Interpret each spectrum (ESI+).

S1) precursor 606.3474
83.085:20[C6H11+] 97.101:24[C7H13+] 111.080:14[C7H11O+] 125.096:43[C8H13O+] 153.091:14[C9H13O2+] 157.086:11[C8H13O3+] 175.096:25[C8H15O4+] 189.112:56[C9H17O4+] 213.112:46[C11H17O4+] 227.127:100[C12H19O4+] 245.138:13[C12H21O5+] 383.206:42[C20H31O7+] 397.222:24[C21H33O7+] 401.216:58[C20H33O8+] 415.232:29[C21H35O8+] 535.290:10[C29H43O9+] 553.300:26[C29H45O10+] 571.311:23[C29H47O11+]
Assignment: Ion formula probably C29H52NO12+. Elutes at 5.6 min.

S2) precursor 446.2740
55.055:54[C4H7+] 59.049:69[C3H7O+] 67.054:43[C5H7+] 69.070:41[C5H9+] 81.070:47[C6H9+] 83.086:40[C6H11+] 89.060:70[C4H9O2+] 95.085:71[C7H11+] 97.101:47[C7H13+] 99.044:75[C5H7O2+] 101.060:44[C5H9O2+] 103.075:89[C5H11O2+] 107.086:60[C8H11+] 109.101:71[C8H13+] 111.080:40[C7H11O+] 125.096:89[C8H13O+] 325.364:100 401.220:39
Assignment: Ion C22H40NO8+, likely [M+NH4]+ of C22H36O8; structure open. (p = 0.73). Elutes at 5.6 min.

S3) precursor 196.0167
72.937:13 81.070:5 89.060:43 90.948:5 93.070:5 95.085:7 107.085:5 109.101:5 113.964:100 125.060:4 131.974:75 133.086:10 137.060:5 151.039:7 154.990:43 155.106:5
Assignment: Probably not a sample metabolite as such: iron adduct ion, FeC6H10N3O+. (p = 0.60). Elutes at 5.6 min.

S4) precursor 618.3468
59.049:29[C3H7O+] 81.070:12[C6H9+] 89.060:14[C4H9O2+] 95.086:11[C7H11+] 97.101:25[C7H13+] 117.091:12[C6H13O2+] 123.080:34[C8H11O+] 125.096:41[C8H13O+] 141.091:12[C8H13O2+] 153.091:16[C9H13O2+] 189.112:44[C9H17O4+] 227.128:100[C12H19O4+] 233.076:13 245.138:10[C12H21O5+] 397.222:29[C21H33O7+] 413.217:45[C21H33O8+] 431.201:12 583.310:42[C30H47O11+]
Assignment: Ion formula probably C30H52NO12+. This ion alone may not settle the call. (p = 0.79). Elutes at 5.7 min.

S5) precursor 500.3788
57.070:21[C4H9+] 71.086:36[C5H11+] 73.065:7[C4H9O+] 87.044:5[C4H7O2+] 89.060:100[C4H9O2+] 113.132:4[C8H17+] 117.091:5[C6H13O2+] 133.086:53[C6H13O3+] 157.158:4[C10H21O+] 177.112:20[C8H17O4+] 201.185:12[C12H25O2+] 245.211:7[C14H29O3+] 371.227:6[C16H35O9+] 483.353:17[C24H51O9+]
Assignment: Tentatively CCCCCCCCOCCOCCOCCOCCOCCOCCOCCOCCO (C24H50O9, [M+NH4]+). Class: Organooxygen compounds. (p = 0.65). Elutes at 5.8 min.
Possible structures for C24H50O9 [M+NH4]+ (probability): CCCCCCCCOCCOCCOCCOCCOCCOCCOCCOCCO, p=65%; none of these, p=35%

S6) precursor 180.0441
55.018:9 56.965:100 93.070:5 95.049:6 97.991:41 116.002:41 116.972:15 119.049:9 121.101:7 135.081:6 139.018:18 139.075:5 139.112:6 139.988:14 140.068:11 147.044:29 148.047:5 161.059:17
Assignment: Small ions: 55.018 C3H3O+. Elutes at 5.6 min.

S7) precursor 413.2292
55.054:20[C4H7+] 57.070:51[C4H9+] 59.049:6[C3H7O+] 71.049:30[C4H7O+] 83.085:26[C6H11+] 89.060:11[C4H9O2+] 98.984:29[H4O4P+] 101.096:39[C6H13O+] 115.075:12[C6H11O2+] 125.000:12[C2H6O4P+] 143.010:46[C2H8O5P+] 187.036:5[C4H12O6P+] 199.073:26[C6H16O5P+] 243.099:100[C8H20O6P+] 244.102:6 299.161:10[C12H28O6P+] 343.187:50[C14H32O7P+] 344.191:5
Assignment: Ion C18H38O8P+, likely [M+H]+ of C18H37O8P; structure open. Class: Organic phosphoric acids and derivatives. (p = 0.88). Elutes at 5.6 min.
Possible structures for C18H37O8P [M+H]+ (probability): bis(2-butoxyethyl) 2-(4-oxobutoxy)ethyl phosphate, CCCCOCCOP(=O)(OCCOCCCC)OCCOCCCC=O, p=7%; CCCCOCCOP(=O)(OCCOCCCC)OCCOCCC(C)=O (in silico), p=7%; none of these, p=86%

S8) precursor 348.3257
57.070:2[C4H9+] 58.065:5[C3H8N+] 69.070:3[C5H9+] 71.086:2[C5H11+] 81.070:2[C6H9+] 83.085:3[C6H11+] 89.060:2 91.054:27[C7H7+] 92.058:1 95.086:2[C7H11+] 97.101:2[C7H13+] 136.112:5[C9H14N+] 211.205:9[C14H27O+] 240.268:7[C16H34N+] 256.263:8[C16H34NO+] 348.326:100[C23H42NO+ (precursor)]
Assignment: Ion C23H42NO+, likely [M]+ of C23H42NO; structure open. Class: Benzene and substituted derivatives. (p = 0.89). Elutes at 5.8 min.
Possible structures for C23H42NO [M]+ (probability): CCCCCCCCCCCCC(O)C[N+](C)(C)Cc1ccccc1 (in silico), p=8%; CC(O)CCCCCCCCCCCC[N+](C)(C)Cc1ccccc1 (in silico), p=3%; none of these, p=89%

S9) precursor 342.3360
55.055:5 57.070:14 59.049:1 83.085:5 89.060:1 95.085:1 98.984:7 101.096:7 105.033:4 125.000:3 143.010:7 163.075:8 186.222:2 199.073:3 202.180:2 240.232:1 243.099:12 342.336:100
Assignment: Ion formula probably C21H44NO2+. This ion alone may not settle the call. Elutes at 5.6 min.

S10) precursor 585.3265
55.054:18[C4H7+] 67.054:14[C5H7+] 79.054:8[C6H7+] 83.085:21[C6H11+] 97.101:73[C7H13+] 107.085:21[C8H11+] 125.096:99[C8H13O+] 135.080:11[C9H11O+] 153.091:44[C9H13O2+] 171.101:18[C9H15O3+] 189.112:100[C9H17O4+] 227.127:68[C12H19O4+] 245.138:18[C12H21O5+] 379.211:14[C21H31O6+] 397.221:49[C21H33O7+] 549.305:9[C30H45O9+] 567.315:14[C30H47O10+] 585.326:24[C30H49O11+ (precursor)]
Assignment: Ion formula probably C30H49O11+. (p = 0.88). Elutes at 5.8 min.

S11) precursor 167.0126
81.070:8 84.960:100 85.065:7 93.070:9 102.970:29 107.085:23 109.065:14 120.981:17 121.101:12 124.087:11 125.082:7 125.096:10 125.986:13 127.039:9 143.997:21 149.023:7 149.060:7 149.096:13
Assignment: Probably not a sample metabolite as such: calcium adduct ion, CaC5H7N2O2+. (p = 0.54). Elutes at 5.6 min.

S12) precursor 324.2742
57.070:18[C4H9+] 71.086:30[C5H11+] 89.060:100[C4H9O2+] 95.085:5[C7H11+] 107.070:10[C4H11O3+] 133.086:53[C6H13O3+] 151.096:8[C6H15O4+] 177.112:12[C8H17O4+] 195.123:98[C8H19O5+] 196.126:4 307.248:29[C16H35O5+]
Assignment: Tentatively CCCCCCCCOCCOCCOCCOCCO (C16H34O5, [M+NH4]+). Class: Organooxygen compounds. (p = 0.65). Elutes at 5.6 min.
Possible structures for C16H34O5 [M+NH4]+ (probability): CCCCCCCCOCCOCCOCCOCCO, p=65%; none of these, p=35%

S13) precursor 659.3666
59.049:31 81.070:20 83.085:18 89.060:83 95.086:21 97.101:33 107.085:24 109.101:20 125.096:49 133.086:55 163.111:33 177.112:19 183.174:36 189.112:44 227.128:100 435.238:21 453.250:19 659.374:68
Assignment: Candidate ion formulas, none certain: C32H56N2O10P+, score 0.09. Small ions: 163.111 C11H15O+, 133.086 C6H13O3+, 125.096 C8H13O+, 109.101 C8H13+, 107.085 C8H11+, 97.101 C7H13+, 95.086 C7H11+, 89.060 C4H9O2+, 83.085 C6H11+, 81.070 C6H9+, 59.049 C3H7O+. Often a marker: 133.086 (polyethylene glycol unit), 89.060 (polyethylene glycol unit); isomers are possible. Elutes at 5.7 min.

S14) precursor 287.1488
69.033:6[C4H5O+] 88.076:7 106.086:15 113.060:100[C6H9O2+] 268.263:16 269.266:4
Assignment: Tentatively C=C(C)C(=O)OCCOCCOCCOC(=O)C(=C)C (C14H22O6, [M+H]+). (p = 0.64). Elutes at 5.7 min.
Possible structures for C14H22O6 [M+H]+ (probability): C=C(C)C(=O)OCCOCCOCCOC(=O)C(=C)C, p=64%; none of these, p=36%

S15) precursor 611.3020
83.085:2[C6H11+] 97.101:3[C7H13+] 107.085:1[C8H11+] 111.080:1[C7H11O+] 125.096:5[C8H13O+] 157.086:1[C8H13O3+] 175.096:2[C8H15O4+] 189.112:4[C9H17O4+] 197.078:8[C8H14NaO4+] 211.094:16[C9H16NaO4+] 213.112:4[C11H17O4+] 227.127:8[C12H19O4+] 249.109:1[C12H18NaO4+] 423.198:21[C20H32NaO8+] 424.201:3 437.214:11[C21H34NaO8+] 438.217:2 611.302:100[C29H48NaO12+ (precursor)]
Assignment: Ion formula probably C29H48NaO12+. Elutes at 5.6 min.

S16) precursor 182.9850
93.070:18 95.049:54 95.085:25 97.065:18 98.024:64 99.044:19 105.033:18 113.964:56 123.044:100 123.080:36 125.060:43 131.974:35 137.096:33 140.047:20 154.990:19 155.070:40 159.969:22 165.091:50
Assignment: Probably not a sample metabolite as such: iron adduct ion, FeC5H7N2O2+. A better scan would help confirm this. (p = 0.92). Elutes at 5.7 min.

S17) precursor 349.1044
55.055:4[C4H7+] 57.070:4[C4H9+] 58.065:10 67.054:4[C5H7+] 69.070:7[C5H9+] 81.070:6[C6H9+] 89.060:8 91.054:47[C7H7+] 97.101:5[C7H13+] 119.085:4[C9H11+] 125.096:4[C8H13O+] 151.096:7 240.268:6 256.263:21 257.267:4 279.062:13[C15H12NaO4+] 331.191:4 349.105:100[C19H18NaO5+ (precursor)]
Assignment: Ion C19H18NaO5+, likely [M+Na]+ of C19H18O5; structure open. (p = 0.78). Elutes at 5.7 min.

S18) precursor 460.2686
107.085:4[C8H11+] 119.085:100[C9H11+] 120.089:6 135.080:25[C9H11O+] 415.211:7[C23H28N4NaO2+]
Assignment: Ion formula probably C25H35N5NaO2+. A better scan would help confirm this. (p = 0.80). Elutes at 5.8 min.

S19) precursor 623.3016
81.070:2[C6H9+] 83.085:1[C6H11+] 95.085:1[C7H11+] 97.101:4[C7H13+] 107.086:2[C8H11+] 123.080:3[C8H11O+] 125.096:7[C8H13O+] 163.111:2[C11H15O+] 189.112:6[C9H17O4+] 209.078:29[C9H14NaO4+] 210.081:1 211.094:10[C9H16NaO4+] 227.128:10[C12H19O4+] 435.197:17[C21H32NaO8+] 436.201:2 437.214:13[C21H34NaO8+] 438.217:2 623.302:100[C30H48NaO12+ (precursor)]
Assignment: Ion formula probably C30H48NaO12+. (p = 0.58). Elutes at 5.6 min.

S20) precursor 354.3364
67.054:5[C5H7+] 71.049:8[C4H7O+] 81.070:11[C6H9+] 95.085:6[C7H11+] 107.085:4[C8H11+] 109.101:5[C8H13+] 127.075:10[C7H11O2+] 151.112:5[C10H15O+] 169.122:100[C10H17O2+] 170.126:6 186.222:5[C12H28N+] 261.221:6 354.336:69[C22H44NO2+ (precursor)]
Assignment: Ion formula probably C22H44NO2+. (p = 0.77). Elutes at 5.7 min.

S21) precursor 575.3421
55.055:12[C4H7+] 83.085:15[C6H11+] 97.101:54[C7H13+] 107.085:15[C8H11+] 125.096:88[C8H13O+] 143.107:11[C8H15O2+] 153.091:14[C9H13O2+] 171.101:17[C9H15O3+] 189.112:100[C9H17O4+] 227.128:85[C12H19O4+] 245.138:23[C12H21O5+] 369.227:43[C20H33O6+] 387.237:60[C20H35O7+] 388.241:8 397.221:13[C21H33O7+] 415.232:29[C21H35O8+] 539.321:26[C29H47O9+] 557.331:21[C29H49O10+]
Assignment: Ion formula probably C29H51O11+. Elutes at 5.7 min.

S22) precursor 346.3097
57.070:2[C4H9+] 58.065:11[C3H8N+] 91.054:32[C7H7+] 95.085:2[C7H11+] 111.044:2 115.075:2 118.086:9 119.085:2[C9H11+] 129.054:3 147.065:3 175.097:2 201.112:5 203.106:2 204.109:3 227.201:3 254.247:23[C16H32NO+] 255.251:3 346.309:100[C23H40NO+ (precursor)]
Assignment: [M]+ of C23H40NO; a weak lead is CC(=O)CCCCCCCCCCCC[N+](C)(C)Cc1ccccc1 or something close to it. Class: Benzene and substituted derivatives. A better scan would help confirm this. (p = 0.56). Elutes at 5.6 min.
Possible structures for C23H40NO [M]+ (probability): CC(=O)CCCCCCCCCCCC[N+](C)(C)Cc1ccccc1, p=56%; none of these, p=44%

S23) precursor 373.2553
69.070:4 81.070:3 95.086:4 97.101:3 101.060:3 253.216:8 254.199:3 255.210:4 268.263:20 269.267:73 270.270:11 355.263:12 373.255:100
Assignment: Ion formula C18H38NaO6+; adduct and structure open. This ion alone may not settle the call. Elutes at 5.7 min.

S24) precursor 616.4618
57.034:14[C3H5O+] 59.049:100[C3H7O+] 89.060:23[C4H9O2+ (piece *COC(C)CO)] 97.101:4[C7H13+] 99.081:4[C6H11O+] 101.096:5[C6H13O+] 115.075:9[C6H11O2+] 117.091:40[C6H13O2+] 133.086:17[C6H13O3+] 175.133:17[C9H19O3+] 177.112:5[C8H17O4+] 233.174:10[C12H25O4+] 415.253:4[C18H39O10+]
Assignment: Likely PPG (10), CC(O)COC(C)COC(C)COC(C)COC(C)COC(C)COC(C)COC(C)COC(C)COC(C)CO (C30H62O11, [M+NH4]+). Class: Organooxygen compounds. (p = 0.77). Elutes at 5.6 min.
Possible structures for C30H62O11 [M+NH4]+ (probability): PPG (10), CC(O)COC(C)COC(C)COC(C)COC(C)COC(C)COC(C)COC(C)COC(C)COC(C)CO, p=77%; CC(O)COC(C)COC(C)COC(C)COC(C)COCC(C)OCC(C)OCC(C)OCC(C)OCC(C)O, p=6%; none of these, p=17%

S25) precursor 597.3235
55.054:1[C4H7+] 59.049:2[C3H7O+] 83.085:2[C6H11+] 97.101:5[C7H13+] 107.085:2[C8H11+] 115.075:2[C6H11O2+] 125.096:7[C8H13O+] 183.099:5[C8H16NaO3+] 189.112:5[C9H17O4+] 211.094:12[C9H16NaO4+] 227.127:8[C12H19O4+] 249.110:2[C12H18NaO4+] 387.237:2[C20H35O7+] 409.219:23[C20H34NaO7+] 410.222:3 437.213:8[C21H34NaO8+] 438.217:1 597.323:100[C29H50NaO11+ (precursor)]
Assignment: Ion formula probably C29H50NaO11+. Elutes at 5.7 min.

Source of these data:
Source given for the study: built environment
MS platform: Q Exactive
Run details: method: C18 positive ESI Q Exactive Plus; material: linoleum surface swab; setting: research building; surface location: floor_stockroom; extract: 50% ethanol
Data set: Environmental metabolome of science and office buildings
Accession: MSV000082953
